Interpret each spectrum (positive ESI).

Spectrum(SpectrumId="F1", PrecursorMz=387.1809, ions=[(387.180, 100, "C22H27O6+ precursor"), (105.070, 91, "C8H9+"), (121.065, 18, "C8H9O+"), (267.122, 10, "C14H19O5+ (loss of C8H8O)"), (281.101, 4, "C14H17O6+ (loss of C8H10)"), (119.050, 4, "C8H7O+"), (147.065, 4, "C6H11O4+"), (129.055, 3), (369.170, 3), (93.071, 2), (69.035, 2), (79.056, 2), (77.039, 2)])
Interpretation: Likely formula C22H26O6 ([M+H]+, ion C22H27O6+). It comes off at 0.6 min.
Ranked candidates for C22H26O6 [M+H]+: Cc1ccc(C2OC3COC(c4ccc(C)cc4)OC3C(C(O)CO)O2)cc1 0.51; Cc1ccc(C2OCC(C3OC(c4ccc(C)cc4)OC3C(O)CO)O2)cc1 0.05; Cc1ccc(C2OCC(C(O)C(O)C3COC(c4ccc(C)cc4)O3)O2)cc1 0.04; something else 0.40

Spectrum(SpectrumId="F2", PrecursorMz=419.3155, ions=[(419.316, 100, "C26H43O4+ precursor"), (149.023, 53, "C8H5O3+"), (293.175, 13, "C17H25O4+ (loss of C9H18)"), (275.165, 12, "C17H23O3+ (loss of C9H20O)"), (71.087, 11), (127.148, 11, "C9H19+"), (85.102, 8, "C6H13+"), (167.033, 5, "C8H7O4+"), (57.072, 4), (358.961, 1)])
Interpretation: [M+H]+ of C26H42O4; probably Diisononyl phthalate, CC(C)CCCCCCOC(=O)c1ccccc1C(=O)OCCCCCCC(C)C or a near isomer. Likely class: Benzene and substituted derivatives. It comes off at 4.4 min.
Ranked candidates for C26H42O4 [M+H]+: Diisononyl phthalate, CC(C)CCCCCCOC(=O)c1ccccc1C(=O)OCCCCCCC(C)C 0.76; Bis(3,5,5-trimethylhexyl) phthalate, CC(CCOC(=O)c1ccccc1C(=O)OCCC(C)CC(C)(C)C)CC(C)(C)C 0.08; something else 0.16

Spectrum(SpectrumId="F3", PrecursorMz=352.2486, ions=[(74.097, 100, "C4H12N+"), (352.253, 76), (317.203, 8)])
Interpretation: The ion is C20H34NO4+. This scan alone may not settle the call. It comes off at 7.7 min.

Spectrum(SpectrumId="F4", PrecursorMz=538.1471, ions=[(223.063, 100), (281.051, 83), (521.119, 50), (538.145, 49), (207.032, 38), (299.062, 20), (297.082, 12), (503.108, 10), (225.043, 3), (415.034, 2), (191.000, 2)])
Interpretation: Precursor loses NH3 to 521.119, H2O + NH3 to 503.108. No confident formula. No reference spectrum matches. It comes off at 4.3 min.

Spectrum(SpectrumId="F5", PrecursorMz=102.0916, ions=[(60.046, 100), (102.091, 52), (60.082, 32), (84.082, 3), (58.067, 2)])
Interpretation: Tentative composition C5H12NO+. It comes off at 5.8 min.

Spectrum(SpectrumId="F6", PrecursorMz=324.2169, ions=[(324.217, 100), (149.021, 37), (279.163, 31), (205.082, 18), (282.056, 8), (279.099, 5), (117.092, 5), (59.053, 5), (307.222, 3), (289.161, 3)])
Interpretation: Tentative composition C18H30NO4+. This scan alone may not settle the call. It comes off at 2.5 min.

Spectrum(SpectrumId="F7", PrecursorMz=492.4050, ions=[(102.128, 100, "C6H16N+"), (492.406, 63, "C30H54NO4+ precursor"), (391.280, 4)])
Interpretation: Tentative composition C30H54NO4+. It comes off at 3.4 min.

Spectrum(SpectrumId="F8", PrecursorMz=680.4815, ions=[(663.455, 100, "C42H64O4P+ (loss of NH3)"), (607.392, 30, "C38H56O4P+ (loss of C4H11N)"), (551.329, 20, "C34H48O4P+ (loss of C8H19N)"), (680.483, 18, "C42H67NO4P+ precursor"), (495.268, 14, "C30H40O4P+ (loss of C12H27N)"), (439.200, 3)])
Interpretation: [M+NH4]+ of C42H63O4P; best candidate, uncertain: Tris(2,4-di-tert-butylphenyl)phosphate, CC(C)(C)c1ccc(OP(=O)(Oc2ccc(C(C)(C)C)cc2C(C)(C)C)Oc2ccc(C(C)(C)C)cc2C(C)(C)C)c(C(C)(C)C)c1. Likely class: Organic phosphoric acids and derivatives. It comes off at 7.7 min.
Ranked candidates for C42H63O4P [M+NH4]+: Tris(2,4-di-tert-butylphenyl)phosphate, CC(C)(C)c1ccc(OP(=O)(Oc2ccc(C(C)(C)C)cc2C(C)(C)C)Oc2ccc(C(C)(C)C)cc2C(C)(C)C)c(C(C)(C)C)c1 0.58; tris(3,5-ditert-butylphenyl) phosphate, CC(C)(C)c1cc(OP(=O)(Oc2cc(C(C)(C)C)cc(C(C)(C)C)c2)Oc2cc(C(C)(C)C)cc(C(C)(C)C)c2)cc(C(C)(C)C)c1 0.04; something else 0.38

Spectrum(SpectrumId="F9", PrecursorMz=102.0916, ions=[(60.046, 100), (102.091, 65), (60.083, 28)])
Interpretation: Tentative composition C5H12NO+. It comes off at 0.9 min.

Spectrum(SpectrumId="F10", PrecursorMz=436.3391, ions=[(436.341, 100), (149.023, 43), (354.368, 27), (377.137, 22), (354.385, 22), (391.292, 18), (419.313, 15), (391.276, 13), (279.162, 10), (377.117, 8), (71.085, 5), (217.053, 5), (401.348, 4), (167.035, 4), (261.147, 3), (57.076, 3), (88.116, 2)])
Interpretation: Tentative composition C26H46NO4+. This scan alone may not settle the call. It comes off at 6.6 min.

Spectrum(SpectrumId="F11", PrecursorMz=313.1442, ions=[(149.023, 100, "C8H5O3+ (loss of C11H16O)"), (91.054, 72, "C7H7+"), (313.145, 58, "C19H21O4+ precursor"), (205.086, 33, "C12H13O3+ (loss of C7H8O)"), (281.252, 5), (239.071, 4, "C15H11O3+ (loss of C4H10O)"), (296.200, 3), (121.029, 3), (296.219, 3), (253.218, 2), (88.112, 2), (65.040, 2)])
Interpretation: [M+H]+ of C19H20O4; probably Benzyl butyl phthalate, CCCCOC(=O)c1ccccc1C(=O)OCc1ccccc1 or a near isomer. Likely class: Benzene and substituted derivatives. It comes off at 7.5 min.
Ranked candidates for C19H20O4 [M+H]+: Benzyl butyl phthalate, CCCCOC(=O)c1ccccc1C(=O)OCc1ccccc1 0.45; something else 0.55

Spectrum(SpectrumId="F12", PrecursorMz=408.3108, ions=[(149.023, 100, "C8H5O3+"), (391.285, 53, "C24H39O4+ (loss of NH3)"), (167.031, 15), (408.309, 8, "C24H42NO4+ precursor"), (279.154, 7), (367.282, 6, "C22H39O4+ (loss of C2H3N)"), (71.087, 3), (121.026, 3), (221.176, 2), (195.120, 2), (113.133, 2), (266.173, 2), (57.071, 2)])
Interpretation: Likely formula C24H38O4 ([M+NH4]+, ion C24H42NO4+). Likely class: Benzene and substituted derivatives. It comes off at 3.2 min.
Ranked candidates for C24H38O4 [M+NH4]+: Bis(2-ethylhexyl) terephthalate, CCCCC(CC)COC(=O)c1ccc(C(=O)OCC(CC)CCCC)cc1 0.30; bis(2-ethylhexyl) benzene-1,3-dicarboxylate, CCCCC(CC)COC(=O)c1cccc(C(=O)OCC(CC)CCCC)c1 0.09; dioctyl benzene-1,4-dicarboxylate, CCCCCCCCOC(=O)c1ccc(C(=O)OCCCCCCCC)cc1 0.06; bis(6-methylheptyl) benzene-1,3-dicarboxylate, CC(C)CCCCCOC(=O)c1cccc(C(=O)OCCCCCC(C)C)c1 0.04; dioctyl benzene-1,3-dicarboxylate, CCCCCCCCOC(=O)c1cccc(C(=O)OCCCCCCCC)c1 0.04; something else 0.47

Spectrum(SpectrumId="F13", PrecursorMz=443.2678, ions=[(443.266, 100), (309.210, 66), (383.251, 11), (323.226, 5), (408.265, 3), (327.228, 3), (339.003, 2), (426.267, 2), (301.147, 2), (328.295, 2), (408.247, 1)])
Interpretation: Tentative formulas, best first: C21H39N4O4S+ (score 0.16, explains 78%). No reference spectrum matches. It comes off at 3.3 min.

Spectrum(SpectrumId="F14", PrecursorMz=698.4972, ions=[(681.475, 100, "C42H65O7+ (loss of NH3)"), (547.400, 75, "C33H55O6+ (loss of C9H13NO)"), (413.326, 43, "C24H45O5+"), (529.390, 24, "C33H53O5+ (loss of C9H15NO2)"), (88.113, 18), (119.085, 13, "C9H11+"), (267.268, 13, "C18H35O+"), (395.312, 2)])
Interpretation: Tentative composition C42H68NO7+. It comes off at 5.9 min.
Ranked candidates for C42H64O7 [M+NH4]+: CCCCCCCCCCCCCCCCCC(=O)OCC(O)C1OC(c2ccc(C)c(C)c2)OC2COC(c3ccc(C)c(C)c3)OC21 0.23; something else 0.77

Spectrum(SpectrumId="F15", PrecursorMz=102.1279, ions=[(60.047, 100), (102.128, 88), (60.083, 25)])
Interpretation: Tentative composition C6H16N+. It comes off at 6.5 min.

Spectrum(SpectrumId="F16", PrecursorMz=419.3159, ions=[(419.316, 100, "C26H43O4+ precursor"), (149.023, 64, "C8H5O3+"), (275.164, 19, "C17H23O3+ (loss of C9H20O)"), (71.087, 13, "C5H11+"), (127.148, 13, "C9H19+"), (293.174, 11, "C17H25O4+ (loss of C9H18)"), (85.101, 9, "C6H13+"), (57.072, 5), (167.034, 3, "C8H7O4+")])
Interpretation: [M+H]+ of C26H42O4; probably Diisononyl phthalate, CC(C)CCCCCCOC(=O)c1ccccc1C(=O)OCCCCCCC(C)C or a near isomer. Likely class: Benzene and substituted derivatives. It comes off at 4.8 min.
Ranked candidates for C26H42O4 [M+H]+: Diisononyl phthalate, CC(C)CCCCCCOC(=O)c1ccccc1C(=O)OCCCCCCC(C)C 0.76; Bis(3,5,5-trimethylhexyl) phthalate, CC(CCOC(=O)c1ccccc1C(=O)OCCC(C)CC(C)(C)C)CC(C)(C)C 0.08; something else 0.16

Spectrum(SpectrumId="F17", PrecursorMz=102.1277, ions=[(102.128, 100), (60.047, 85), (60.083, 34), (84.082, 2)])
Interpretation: Tentative composition C6H16N+. It comes off at 7.4 min.

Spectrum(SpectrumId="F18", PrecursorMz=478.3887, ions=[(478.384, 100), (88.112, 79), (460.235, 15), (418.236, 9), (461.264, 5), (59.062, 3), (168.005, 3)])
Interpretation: Small ions: 88.112 C5H14N+. Tentative formulas, best first: C29H52NO4+ (score 0.12, explains 41%). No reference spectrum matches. It comes off at 2.2 min.

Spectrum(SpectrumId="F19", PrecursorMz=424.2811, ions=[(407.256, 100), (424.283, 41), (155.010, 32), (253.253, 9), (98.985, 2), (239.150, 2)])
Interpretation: Precursor loses NH3 to 407.256. Tentative formulas, best first: C20H43NO6P+ (score 0.75, explains 87%). If C20H43NO6P+: fragments: 407.256 C20H40O6P+, 253.253 C17H33O+, 155.010 C3H8O5P+. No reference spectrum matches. It comes off at 1.7 min.

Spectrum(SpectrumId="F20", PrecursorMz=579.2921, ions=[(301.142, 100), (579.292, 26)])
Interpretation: Tentative composition C32H44NaO8+. This scan alone may not settle the call. It comes off at 7.8 min.

Spectrum(SpectrumId="F21", PrecursorMz=313.1436, ions=[(149.023, 100, "C8H5O3+ (loss of C11H16O)"), (91.053, 74, "C7H7+"), (313.144, 68, "C19H21O4+ precursor"), (205.088, 31), (296.184, 10), (239.071, 5, "C15H11O3+ (loss of C4H10O)"), (59.062, 4), (121.029, 4), (271.928, 3), (295.189, 3), (253.008, 3), (295.212, 2), (165.125, 2)])
Interpretation: [M+H]+ of C19H20O4; probably Benzyl butyl phthalate, CCCCOC(=O)c1ccccc1C(=O)OCc1ccccc1 or a near isomer. Likely class: Benzene and substituted derivatives. It comes off at 1.3 min.
Ranked candidates for C19H20O4 [M+H]+: Benzyl butyl phthalate, CCCCOC(=O)c1ccccc1C(=O)OCc1ccccc1 0.45; something else 0.55

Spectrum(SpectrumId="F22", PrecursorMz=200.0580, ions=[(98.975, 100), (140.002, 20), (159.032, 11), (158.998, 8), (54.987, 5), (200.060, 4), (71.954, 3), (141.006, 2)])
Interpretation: Probably not a sample metabolite as such: calcium adduct ion, CaC7H14NO3+. It comes off at 1.3 min.

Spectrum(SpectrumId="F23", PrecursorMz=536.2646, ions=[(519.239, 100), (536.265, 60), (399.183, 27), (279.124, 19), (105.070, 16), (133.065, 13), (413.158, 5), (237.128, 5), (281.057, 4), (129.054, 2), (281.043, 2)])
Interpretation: Precursor loses NH3 to 519.239. Tentative formulas, best first: C31H38NO7+ (score 0.59, explains 82%). If C31H38NO7+: peaks explained: 519.239 C31H35O7+, 413.158 C23H25O7+, 279.124 C15H19O5+, 237.128 C17H17O+, 133.065 C9H9O+, 105.070 C8H9+. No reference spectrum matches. It comes off at 1.1 min.

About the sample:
Species: Homo sapiens
Material: lipid standards
Run type: standard
Method: reversed-phase LC-MS positive mode QTOF
Study: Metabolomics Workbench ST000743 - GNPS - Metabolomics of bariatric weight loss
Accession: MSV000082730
